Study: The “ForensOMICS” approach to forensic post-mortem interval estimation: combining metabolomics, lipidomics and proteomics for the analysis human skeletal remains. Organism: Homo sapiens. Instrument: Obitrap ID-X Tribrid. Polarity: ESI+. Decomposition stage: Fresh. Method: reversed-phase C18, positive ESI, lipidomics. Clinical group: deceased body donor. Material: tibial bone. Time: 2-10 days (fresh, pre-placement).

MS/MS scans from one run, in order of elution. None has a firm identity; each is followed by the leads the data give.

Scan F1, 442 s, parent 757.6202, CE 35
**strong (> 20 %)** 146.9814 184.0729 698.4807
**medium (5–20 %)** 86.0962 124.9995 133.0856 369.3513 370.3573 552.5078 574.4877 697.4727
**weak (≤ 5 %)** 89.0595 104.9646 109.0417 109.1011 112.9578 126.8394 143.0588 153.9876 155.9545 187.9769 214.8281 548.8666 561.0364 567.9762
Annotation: [M+H]+ of SM 38:2;O2, C43H85N2O6P. The spectrum may be mixed.

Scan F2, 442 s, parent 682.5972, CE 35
**strong (> 20 %)** 89.0594 133.0856 177.1118
**medium (5–20 %)** 83.0852 [C6H11+] 85.1009 [C6H13+] 87.0438 [C4H7O2+] 90.0628 95.0854 [C7H11+] 109.1011 [C8H13+] 117.0906 [C6H13O2+] 131.0697 [C6H11O3+] 134.0889 221.1380 265.1642 [C12H25O6+] 283.1747 337.2732 [C21H37O3+] 497.2724 609.3989 619.5291 [C39H71O5+ loss of C2H9NO] 647.5024 665.4576
**weak (≤ 5 %)** 81.0697 97.1008 342.3438 353.2163 377.1162 496.2690 566.2207
Annotation: Best ion formula, uncertain: C41H80NO6+. Estimated probability 0.61. The spectrum may be mixed.

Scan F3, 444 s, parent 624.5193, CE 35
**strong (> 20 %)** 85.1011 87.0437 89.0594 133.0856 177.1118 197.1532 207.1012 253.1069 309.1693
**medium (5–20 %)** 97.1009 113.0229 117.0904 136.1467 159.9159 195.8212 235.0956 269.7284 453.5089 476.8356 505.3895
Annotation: Low-mass fragments fit 117.0904 C6H13O2+, 113.0229 C5H5O3+, 97.1009 C7H13+, 89.0594 C4H9O2+, 87.0437 C4H7O2+, 85.1011 C6H13+. Often a marker: 89.0594 (polyethylene glycol unit); isomers are possible. The spectrum may be mixed.

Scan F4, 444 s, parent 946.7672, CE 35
**strong (> 20 %)** 105.9930 109.1011 [C8H13+] 115.0858 117.0904 [C6H13O2+] 121.1009 [C9H13+] 133.0855 141.8320 197.1314 [C15H17+] 277.2145 [C18H29O2+] 293.2104 [C18H29O3+] 341.0911 529.3875 [C33H53O5+] 568.9574 589.4803 [C37H65O5+] 605.4769 [C37H65O6+] 893.7138
Annotation: Best ion formula, uncertain: C57H104NO9+. This scan alone may not settle the call. Estimated probability 0.70. The spectrum may be mixed.

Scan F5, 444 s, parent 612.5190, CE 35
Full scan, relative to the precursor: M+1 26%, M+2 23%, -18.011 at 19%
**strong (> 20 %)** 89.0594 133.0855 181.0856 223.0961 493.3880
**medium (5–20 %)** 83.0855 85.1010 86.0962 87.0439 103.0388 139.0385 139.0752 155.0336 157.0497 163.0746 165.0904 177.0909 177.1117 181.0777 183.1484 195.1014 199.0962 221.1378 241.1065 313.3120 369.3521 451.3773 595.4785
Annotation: Low-mass fragments fit 155.0336 C7H7O4+, 139.0752 C8H11O2+, 139.0385 C7H7O3+, 103.0388 C4H7O3+, 89.0594 C4H9O2+, 87.0439 C4H7O2+, 86.0962 C5H12N+, 85.1010 C6H13+, 83.0855 C6H11+. Often a marker: 89.0594 (polyethylene glycol unit); isomers are possible.

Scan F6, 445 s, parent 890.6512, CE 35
**strong (> 20 %)** 264.2681 [C18H34N+] 548.5400 [C36H70NO2+]
**medium (5–20 %)** 216.0676 236.2366 [C16H30N+] 252.2682 [C17H34N+] 282.2786 [C18H36NO+] 283.2619 [C18H35O2+] 530.5299 [C36H68NO+] 548.4481 571.5253 695.5156 754.5901 [C44H82O9+•] 872.6429 [C48H90NO12+ loss of H2O]
**weak (≤ 5 %)** 112.0071 121.1017 136.8761 141.9197
Annotation: Likely formula C48H91NO13 ([M+H]+, ion C48H92NO13+). Class: Sphingolipids. This scan alone may not settle the call. Estimated probability 0.91.

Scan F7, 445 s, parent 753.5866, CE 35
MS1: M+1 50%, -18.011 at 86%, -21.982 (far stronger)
**strong (> 20 %)** 89.0593 133.0854 177.1117 571.5232 572.5277 696.5204
**medium (5–20 %)** 86.0960 [C5H12N+] 87.0437 [C4H7O2+] 117.0905 [C6H13O2+] 146.9813 [C2H5NaO4P+] 199.1248 221.1380 570.5206 694.5122 [C38H74NNaO6P+ loss of C3H9N] 695.5169
**weak (≤ 5 %)** 85.1008 97.1007 115.8978 131.0699 151.8688 265.1639 313.3110 563.4333 591.5087
Annotation: Composition C41H83N2NaO6P+; not identified further. Class: Sphingolipids. This ion alone may not settle the call. Estimated probability 0.98.

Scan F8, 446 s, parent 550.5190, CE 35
**strong (> 20 %)** 89.0594 133.0855 177.1117 248.2369 [C17H30N+] 250.2525 [C17H32N+] 262.2525 [C18H32N+] 264.2680 [C18H34N+] 532.5082 [C35H66NO2+ loss of H2O]
**medium (5–20 %)** 73.0282 [C3H5O2+] 73.0645 [C4H9O+] 80.0543 85.1009 [C6H13+] 87.0440 [C4H7O2+] 90.0629 102.0673 117.0909 [C6H13O2+] 134.0889 221.1378 228.0686 232.0112 254.2583 280.2633 [C18H34NO+] 456.4866 480.3697
Annotation: A weak lead: Cer 35:2;O2, C35H67NO3, [M+H]+. Estimated probability 0.61. The spectrum may be mixed.

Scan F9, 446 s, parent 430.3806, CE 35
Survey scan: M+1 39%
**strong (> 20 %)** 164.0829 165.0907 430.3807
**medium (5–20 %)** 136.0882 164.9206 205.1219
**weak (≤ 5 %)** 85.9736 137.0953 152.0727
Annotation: Low-mass fragments fit 165.0907 C10H13O2+. Formula candidates: C25H53NO2P+ (81% of fragment height).

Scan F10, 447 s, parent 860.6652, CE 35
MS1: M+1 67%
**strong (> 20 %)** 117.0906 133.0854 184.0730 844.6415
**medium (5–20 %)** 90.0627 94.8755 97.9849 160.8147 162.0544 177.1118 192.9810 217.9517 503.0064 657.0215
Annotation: Low-mass fragments fit 117.0906 C6H13O2+.

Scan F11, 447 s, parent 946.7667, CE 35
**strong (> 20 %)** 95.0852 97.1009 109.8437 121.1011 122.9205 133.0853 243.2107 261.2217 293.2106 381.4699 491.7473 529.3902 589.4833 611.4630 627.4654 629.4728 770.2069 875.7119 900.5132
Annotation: Best ion formula, uncertain: C57H104NO9+. This scan alone may not settle the call. The spectrum may be mixed.

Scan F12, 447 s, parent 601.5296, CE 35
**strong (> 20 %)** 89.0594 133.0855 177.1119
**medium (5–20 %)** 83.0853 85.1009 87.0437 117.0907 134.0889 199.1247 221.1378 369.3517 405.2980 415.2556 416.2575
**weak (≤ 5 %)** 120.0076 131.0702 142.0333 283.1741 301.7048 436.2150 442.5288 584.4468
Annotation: Low-mass fragments fit 117.0907 C6H13O2+, 89.0594 C4H9O2+, 87.0437 C4H7O2+, 85.1009 C6H13+, 83.0853 C6H11+. Often a marker: 89.0594 (polyethylene glycol unit); isomers are possible. The spectrum may be mixed.

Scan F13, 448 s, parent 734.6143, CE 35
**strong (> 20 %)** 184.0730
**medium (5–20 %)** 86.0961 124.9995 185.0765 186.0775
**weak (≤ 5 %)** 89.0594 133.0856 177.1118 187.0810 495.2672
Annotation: Low-mass fragments fit 86.0961 C5H12N+. Formula candidates: C40H85N3O6P+ (92% of fragment height). The spectrum may be mixed.

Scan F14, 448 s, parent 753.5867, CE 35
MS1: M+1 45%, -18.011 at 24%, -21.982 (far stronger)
**strong (> 20 %)** 146.9813 [C2H5NaO4P+] 571.5245 695.5169
**medium (5–20 %)** 86.0961 [C5H12N+] 531.5317 570.5207 694.5141 [C38H74NNaO6P+ loss of C3H9N]
**weak (≤ 5 %)** 89.0594 113.0551 125.9428 133.0857 197.8558 205.1195 255.2987 267.1684 284.1326 333.9559 343.2001 359.6532 369.3512 394.2946 400.4654 617.2619 699.3907
Annotation: Best ion formula, uncertain: C41H83N2NaO6P+. Class: Sphingolipids. Estimated probability 0.85.

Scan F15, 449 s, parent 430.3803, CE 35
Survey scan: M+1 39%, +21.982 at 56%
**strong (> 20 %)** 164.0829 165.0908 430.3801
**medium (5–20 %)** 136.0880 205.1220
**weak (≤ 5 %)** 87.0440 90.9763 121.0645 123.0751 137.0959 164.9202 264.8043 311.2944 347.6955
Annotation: Low-mass fragments fit 165.0908 C10H13O2+. Formula candidates: C25H53NO2P+ (81% of fragment height).
